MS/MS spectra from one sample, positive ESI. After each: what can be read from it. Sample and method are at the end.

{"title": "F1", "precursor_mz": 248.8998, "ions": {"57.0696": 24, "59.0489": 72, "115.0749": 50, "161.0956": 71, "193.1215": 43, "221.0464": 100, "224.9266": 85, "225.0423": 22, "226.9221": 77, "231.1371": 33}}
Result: Unassigned. It comes off at 622 s.

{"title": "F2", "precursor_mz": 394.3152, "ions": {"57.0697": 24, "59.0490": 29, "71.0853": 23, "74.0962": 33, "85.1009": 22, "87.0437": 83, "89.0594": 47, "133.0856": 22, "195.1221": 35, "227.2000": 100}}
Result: Tentative composition C20H44NO6+. It comes off at 623 s.
Fragment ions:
  195.1221 C8H19O5+
  89.0594 C4H9O2+
  87.0437 C4H7O2+
  85.1009 C6H13+
  71.0853 C5H11+
  59.0490 C3H7O+
  57.0697 C4H9+

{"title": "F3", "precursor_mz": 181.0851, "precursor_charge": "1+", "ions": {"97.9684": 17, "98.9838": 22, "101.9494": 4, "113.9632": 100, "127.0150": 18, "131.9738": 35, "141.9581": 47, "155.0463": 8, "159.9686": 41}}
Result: Tentative composition C10H13O3+. The call may need more than this one scan. Much of the strong signal is not assigned to this ion. It comes off at 624 s.

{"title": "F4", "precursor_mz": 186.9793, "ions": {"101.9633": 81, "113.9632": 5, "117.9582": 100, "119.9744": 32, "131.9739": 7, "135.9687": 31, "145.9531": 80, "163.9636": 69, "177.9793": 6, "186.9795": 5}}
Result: Likely inorganic or metal-containing ion. It comes off at 624 s.

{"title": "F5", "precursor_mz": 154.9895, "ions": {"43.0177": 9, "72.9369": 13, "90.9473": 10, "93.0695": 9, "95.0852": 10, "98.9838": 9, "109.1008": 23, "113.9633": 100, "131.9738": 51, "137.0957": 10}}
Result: Reads as iron adduct ion (FeC4H7N2O+). It comes off at 624 s.

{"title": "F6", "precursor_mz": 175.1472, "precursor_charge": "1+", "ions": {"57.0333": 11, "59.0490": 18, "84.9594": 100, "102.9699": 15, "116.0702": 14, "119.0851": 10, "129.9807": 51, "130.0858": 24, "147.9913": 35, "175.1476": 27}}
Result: Tentative composition C13H19+. Another ion of the same compound would help confirm this. Much of the strong signal is not assigned to this ion. It comes off at 624 s.

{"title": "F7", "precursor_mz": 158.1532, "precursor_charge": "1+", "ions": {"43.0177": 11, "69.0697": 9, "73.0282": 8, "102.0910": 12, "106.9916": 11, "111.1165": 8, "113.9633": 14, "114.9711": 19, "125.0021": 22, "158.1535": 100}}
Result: Likely formula C9H19NO ([M+H]+, ion C9H20NO+). It comes off at 625 s.

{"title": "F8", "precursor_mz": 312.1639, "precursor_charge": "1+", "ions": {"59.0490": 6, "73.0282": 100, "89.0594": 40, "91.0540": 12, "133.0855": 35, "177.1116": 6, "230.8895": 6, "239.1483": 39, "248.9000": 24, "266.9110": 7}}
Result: Likely formula C12H22O8 ([M+NH4]+, ion C12H26NO8+). It comes off at 625 s.
Ranked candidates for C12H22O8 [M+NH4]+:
  O=COCCOCCOCCOCCOCCOC=O (in silico) (14%)
  O=C(O)CCOCCOCCOCCOCCC(=O)O (7%)
  something else (79%)
Fragment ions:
  239.1483 C10H23O6+ (C2H3NO2 lost)
  177.1116 C8H17O4+
  91.0540 C7H7+
  89.0594 C4H9O2+
  73.0282 C3H5O2+
  59.0490 C3H7O+

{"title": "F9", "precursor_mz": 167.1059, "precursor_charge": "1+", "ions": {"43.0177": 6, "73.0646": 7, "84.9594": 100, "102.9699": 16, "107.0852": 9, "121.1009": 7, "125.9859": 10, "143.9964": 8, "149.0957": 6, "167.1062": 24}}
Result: Tentative composition C10H15O2+. Much of the strong signal is not assigned to this ion. It comes off at 627 s.

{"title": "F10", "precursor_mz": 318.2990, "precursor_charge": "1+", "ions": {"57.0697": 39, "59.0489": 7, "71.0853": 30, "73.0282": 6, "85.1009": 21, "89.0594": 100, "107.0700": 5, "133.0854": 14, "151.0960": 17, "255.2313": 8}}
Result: Likely formula C18H36O3 ([M+NH4]+, ion C18H40NO3+). It comes off at 629 s.
Fragment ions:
  255.2313 C16H31O2+ (C2H9NO lost)
  107.0700 C4H11O3+
  85.1009 C6H13+
  73.0282 C3H5O2+
  71.0853 C5H11+
  59.0489 C3H7O+
  57.0697 C4H9+

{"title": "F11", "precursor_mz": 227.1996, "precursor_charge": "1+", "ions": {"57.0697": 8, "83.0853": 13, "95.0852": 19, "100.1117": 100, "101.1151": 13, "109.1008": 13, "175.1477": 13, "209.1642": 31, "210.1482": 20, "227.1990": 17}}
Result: Likely formula C14H26O2 ([M+H]+, ion C14H27O2+). Much of the strong signal is not assigned to this ion. It comes off at 629 s.

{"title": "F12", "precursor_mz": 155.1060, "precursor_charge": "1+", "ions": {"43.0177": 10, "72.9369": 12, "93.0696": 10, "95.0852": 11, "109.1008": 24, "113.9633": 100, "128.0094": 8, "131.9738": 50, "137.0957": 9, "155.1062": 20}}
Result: Likely formula C9H14O2 ([M+H]+, ion C9H15O2+). Much of the strong signal is not assigned to this ion. It comes off at 631 s.

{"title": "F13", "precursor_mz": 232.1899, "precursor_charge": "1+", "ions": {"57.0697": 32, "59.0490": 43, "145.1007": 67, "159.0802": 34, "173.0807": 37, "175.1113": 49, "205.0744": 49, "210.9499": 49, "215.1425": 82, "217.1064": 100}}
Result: Tentative composition C12H26NO3+. Much of the strong signal is not assigned to this ion. It comes off at 631 s.

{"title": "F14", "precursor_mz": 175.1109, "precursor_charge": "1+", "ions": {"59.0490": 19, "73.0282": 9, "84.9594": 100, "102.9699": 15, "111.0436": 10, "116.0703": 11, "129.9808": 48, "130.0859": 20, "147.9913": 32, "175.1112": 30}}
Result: Composition C12H15O+; not identified further. Another ion of the same compound would help confirm this. Much of the strong signal is not assigned to this ion. It comes off at 631 s.

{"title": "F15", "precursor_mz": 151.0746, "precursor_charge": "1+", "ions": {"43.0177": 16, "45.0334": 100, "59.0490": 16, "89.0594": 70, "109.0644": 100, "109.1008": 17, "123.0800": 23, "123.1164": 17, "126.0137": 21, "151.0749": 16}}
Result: Likely formula C9H10O2 ([M+H]+, ion C9H11O2+). It comes off at 631 s.
Fragment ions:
  151.0749 C9H11O2+ (precursor)
  123.0800 C8H11O+ (CO lost)
  109.0644 C7H9O+ (C2H2O lost)
  59.0490 C3H7O+ (C6H4O lost)
  45.0334 C2H5O+
  43.0177 C2H3O+

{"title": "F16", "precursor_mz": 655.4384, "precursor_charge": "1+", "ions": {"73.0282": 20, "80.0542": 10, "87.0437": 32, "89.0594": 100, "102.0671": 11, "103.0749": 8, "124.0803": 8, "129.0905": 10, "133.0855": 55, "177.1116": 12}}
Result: Tentative composition C32H59N6O8+. The call may need more than this one scan. It comes off at 632 s.
Fragment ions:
  129.0905 C7H13O2+
  103.0749 C5H11O2+
  87.0437 C4H7O2+
  73.0282 C3H5O2+

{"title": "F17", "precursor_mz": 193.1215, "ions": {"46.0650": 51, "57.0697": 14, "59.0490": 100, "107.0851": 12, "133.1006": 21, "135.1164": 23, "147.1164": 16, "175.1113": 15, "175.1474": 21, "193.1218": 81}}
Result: Likely formula C12H16O2 ([M+H]+, ion C12H17O2+). It comes off at 632 s.
Fragment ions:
  193.1218 C12H17O2+ (precursor)
  175.1113 C12H15O+ (H2O lost)
  147.1164 C11H15+ (CH2O2 lost)
  135.1164 C10H15+ (C2H2O2 lost)
  107.0851 C8H11+ (C4H6O2 lost)
  59.0490 C3H7O+
  57.0697 C4H9+

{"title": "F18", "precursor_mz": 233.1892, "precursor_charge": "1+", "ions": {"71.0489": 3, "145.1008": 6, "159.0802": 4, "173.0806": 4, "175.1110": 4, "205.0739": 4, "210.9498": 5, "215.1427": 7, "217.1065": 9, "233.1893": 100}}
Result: Tentative composition C16H25O+. A better scan would help confirm this. It comes off at 632 s.

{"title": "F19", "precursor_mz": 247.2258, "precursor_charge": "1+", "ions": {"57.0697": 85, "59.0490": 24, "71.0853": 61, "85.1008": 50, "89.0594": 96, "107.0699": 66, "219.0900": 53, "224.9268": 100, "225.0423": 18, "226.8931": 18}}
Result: Likely formula C14H30O3 ([M+H]+, ion C14H31O3+). It comes off at 633 s.
Ranked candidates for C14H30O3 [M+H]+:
  2-(2-decoxyethoxy)ethanol, CCCCCCCCCCOCCOCCO (12%)
  something else (88%)
Fragment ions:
  107.0699 C4H11O3+
  85.1008 C6H13+
  71.0853 C5H11+
  59.0490 C3H7O+
  57.0697 C4H9+

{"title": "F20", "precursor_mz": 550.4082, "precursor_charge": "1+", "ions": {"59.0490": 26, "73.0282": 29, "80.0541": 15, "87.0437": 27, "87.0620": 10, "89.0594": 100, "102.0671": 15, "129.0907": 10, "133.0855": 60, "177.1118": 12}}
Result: By mass alone: 129.0907 C7H13O2+, 89.0594 C4H9O2+, 87.0437 C4H7O2+, 73.0282 C3H5O2+, 59.0490 C3H7O+. It comes off at 634 s.

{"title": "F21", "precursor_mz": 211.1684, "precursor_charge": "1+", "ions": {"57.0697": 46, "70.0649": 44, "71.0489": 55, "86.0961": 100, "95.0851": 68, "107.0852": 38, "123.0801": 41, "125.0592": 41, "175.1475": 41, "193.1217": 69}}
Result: Precursor loses 2 H2O to 175.1475. By mass alone: 125.0592 C7H9O2+, 123.0801 C8H11O+, 107.0852 C8H11+, 95.0851 C7H11+, 71.0489 C4H7O+, 57.0697 C4H9+. It comes off at 634 s.

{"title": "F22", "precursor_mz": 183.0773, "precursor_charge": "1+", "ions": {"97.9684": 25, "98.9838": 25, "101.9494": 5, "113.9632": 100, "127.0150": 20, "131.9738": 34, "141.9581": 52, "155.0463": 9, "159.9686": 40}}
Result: Tentative composition C6H16O4P+. Much of the strong signal is not assigned to this ion. It comes off at 634 s.

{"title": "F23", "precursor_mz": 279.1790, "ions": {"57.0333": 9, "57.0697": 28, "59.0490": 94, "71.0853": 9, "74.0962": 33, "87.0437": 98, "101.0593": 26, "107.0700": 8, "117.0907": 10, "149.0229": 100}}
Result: Composition C13H27O6+; not identified further. It comes off at 634 s.
Fragment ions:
  117.0907 C6H13O2+
  107.0700 C4H11O3+
  101.0593 C5H9O2+
  87.0437 C4H7O2+
  71.0853 C5H11+
  59.0490 C3H7O+
  57.0697 C4H9+
  57.0333 C3H5O+

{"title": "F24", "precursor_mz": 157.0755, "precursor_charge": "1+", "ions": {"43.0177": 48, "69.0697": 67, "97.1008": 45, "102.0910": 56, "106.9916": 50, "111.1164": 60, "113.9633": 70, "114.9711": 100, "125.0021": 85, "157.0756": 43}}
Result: By mass alone: 97.1008 C7H13+. It comes off at 635 s.

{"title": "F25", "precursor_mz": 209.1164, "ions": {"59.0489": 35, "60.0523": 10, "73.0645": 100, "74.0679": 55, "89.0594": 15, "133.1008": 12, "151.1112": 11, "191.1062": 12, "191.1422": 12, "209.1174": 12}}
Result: Likely formula C12H16O3 ([M+H]+, ion C12H17O3+). It comes off at 635 s.
Fragment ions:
  209.1174 C12H17O3+ (precursor)
  191.1062 C12H15O2+ (H2O lost)
  151.1112 C10H15O+ (C2H2O2 lost)
  73.0645 C4H9O+
  59.0489 C3H7O+

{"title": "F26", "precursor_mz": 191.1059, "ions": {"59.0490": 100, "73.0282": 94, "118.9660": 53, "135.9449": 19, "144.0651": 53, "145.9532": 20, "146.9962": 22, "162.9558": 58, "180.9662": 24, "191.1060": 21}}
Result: Composition C12H15O2+; not identified further. It comes off at 635 s.

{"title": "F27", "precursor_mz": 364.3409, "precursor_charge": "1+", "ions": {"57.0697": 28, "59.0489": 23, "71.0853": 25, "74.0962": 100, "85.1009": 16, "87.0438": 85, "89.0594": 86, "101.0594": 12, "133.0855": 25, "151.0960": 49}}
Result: Tentative composition C20H46NO4+. It comes off at 636 s.
Fragment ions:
  151.0960 C6H15O4+
  101.0594 C5H9O2+
  87.0438 C4H7O2+
  85.1009 C6H13+
  71.0853 C5H11+
  59.0489 C3H7O+
  57.0697 C4H9+

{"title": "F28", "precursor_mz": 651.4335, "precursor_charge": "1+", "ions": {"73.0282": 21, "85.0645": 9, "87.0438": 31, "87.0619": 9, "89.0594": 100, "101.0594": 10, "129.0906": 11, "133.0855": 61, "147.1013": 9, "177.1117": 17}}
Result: By mass alone: 147.1013 C7H15O3+, 129.0906 C7H13O2+, 101.0594 C5H9O2+, 89.0594 C4H9O2+, 87.0438 C4H7O2+, 85.0645 C5H9O+, 73.0282 C3H5O2+. It comes off at 637 s.

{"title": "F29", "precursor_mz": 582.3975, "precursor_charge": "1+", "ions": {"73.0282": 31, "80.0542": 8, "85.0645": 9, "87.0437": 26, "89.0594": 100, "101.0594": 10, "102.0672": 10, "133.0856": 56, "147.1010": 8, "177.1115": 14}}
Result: Candidate ion formulas, none certain: C32H56NO8+ (score 0.59, explains 78%). Assuming C32H56NO8+: peaks explained: 147.1010 C7H15O3+, 101.0594 C5H9O2+, 87.0437 C4H7O2+, 85.0645 C5H9O+, 73.0282 C3H5O2+. It comes off at 637 s.

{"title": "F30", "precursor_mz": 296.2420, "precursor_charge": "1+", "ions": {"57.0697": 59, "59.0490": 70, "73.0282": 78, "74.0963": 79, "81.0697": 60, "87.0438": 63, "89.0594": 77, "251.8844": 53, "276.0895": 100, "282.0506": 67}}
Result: Tentative composition C14H34NO5+. The call may need more than this one scan. It comes off at 637 s.
Fragment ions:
  89.0594 C4H9O2+
  87.0438 C4H7O2+
  81.0697 C6H9+
  73.0282 C3H5O2+
  59.0490 C3H7O+
  57.0697 C4H9+

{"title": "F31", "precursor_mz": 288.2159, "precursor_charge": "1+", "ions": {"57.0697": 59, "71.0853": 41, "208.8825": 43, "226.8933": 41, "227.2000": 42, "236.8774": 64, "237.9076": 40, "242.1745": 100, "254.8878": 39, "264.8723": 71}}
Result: Tentative composition C15H30NO4+. It comes off at 639 s.
Fragment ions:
  242.1745 C13H24NO3+ (C2H6O lost)
  227.2000 C14H27O2+ (CH3NO2 lost)
  71.0853 C5H11+
  57.0697 C4H9+

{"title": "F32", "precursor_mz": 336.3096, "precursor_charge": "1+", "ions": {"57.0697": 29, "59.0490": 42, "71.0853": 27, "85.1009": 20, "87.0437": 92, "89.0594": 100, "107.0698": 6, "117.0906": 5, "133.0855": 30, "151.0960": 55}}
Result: [M+NH4]+ of C18H38O4; a weak lead is Triethylene Glycol Monododecyl Ether, CCCCCCCCCCCCOCCOCCOCCO or something close to it. It comes off at 639 s.
Ranked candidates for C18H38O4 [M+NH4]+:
  Triethylene Glycol Monododecyl Ether, CCCCCCCCCCCCOCCOCCOCCO (50%)
  something else (50%)
Fragment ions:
  151.0960 C6H15O4+
  117.0906 C6H13O2+
  107.0698 C4H11O3+
  87.0437 C4H7O2+
  85.1009 C6H13+
  71.0853 C5H11+
  59.0490 C3H7O+
  57.0697 C4H9+

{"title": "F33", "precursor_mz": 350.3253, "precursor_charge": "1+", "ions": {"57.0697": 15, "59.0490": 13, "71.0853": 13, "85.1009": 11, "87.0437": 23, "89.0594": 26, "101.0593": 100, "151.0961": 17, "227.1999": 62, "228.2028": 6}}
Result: Likely formula C19H40O4 ([M+NH4]+, ion C19H44NO4+). Class: Organooxygen compounds. It comes off at 640 s.
Ranked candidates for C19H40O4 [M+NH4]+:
  2-[2-(2-tridecoxyethoxy)ethoxy]ethanol, CCCCCCCCCCCCCOCCOCCOCCO (45%)
  2-[2-[2-(11-methyldodecoxy)ethoxy]ethoxy]ethanol, CC(C)CCCCCCCCCCOCCOCCOCCO (5%)
  something else (50%)
Fragment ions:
  151.0961 C6H15O4+
  101.0593 C5H9O2+
  87.0437 C4H7O2+
  85.1009 C6H13+
  71.0853 C5H11+
  59.0490 C3H7O+
  57.0697 C4H9+

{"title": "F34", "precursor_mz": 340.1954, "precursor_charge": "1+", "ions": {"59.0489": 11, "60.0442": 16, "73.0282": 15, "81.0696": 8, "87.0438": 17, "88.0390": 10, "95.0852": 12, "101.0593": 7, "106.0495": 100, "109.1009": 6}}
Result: Candidate ion formulas, none certain: C14H30NO8+ (score 0.86, explains 96%). Assuming C14H30NO8+: fragment formulas: 109.1009 C8H13+, 101.0593 C5H9O2+, 95.0852 C7H11+, 87.0438 C4H7O2+, 81.0696 C6H9+, 73.0282 C3H5O2+, 59.0489 C3H7O+. It comes off at 640 s.

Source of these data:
Sample origin: Archangium primigenium
MS platform: Orbitrap Fusion
Run details: method: Orbitrap Fusion
Title: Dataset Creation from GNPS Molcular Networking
